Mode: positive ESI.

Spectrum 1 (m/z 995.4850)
995.4825[100] (C48H76NaO20+ precursor)
506.2265[7]
506.7308[7]
523.1315[6]
437.3412[5] (C30H45O2+)
145.0487[4] (C6H9O4+)
557.0988[4]
539.1008[3]
438.3474[3] (C28H47NaO2+•)
993.4352[2]
497.0841[2]
524.1298[2]
163.0608[2] (C6H11O5+)
419.3338[2]
Call: Likely formula C48H76O20 ([M+Na]+, ion C48H76NaO20+). Another ion of the same compound would help confirm this. Confidence 0.88. Eluted at 5.2 min.

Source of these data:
Source given for the study: food metagenome
Instrument: maXis
Material: baby lima beans
Food type: Lima_beans_dry_cooked_NS_as_to_fat_added_in_cooking
Extract: ethanol
Method: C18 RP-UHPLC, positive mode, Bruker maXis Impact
Setting: food
Project: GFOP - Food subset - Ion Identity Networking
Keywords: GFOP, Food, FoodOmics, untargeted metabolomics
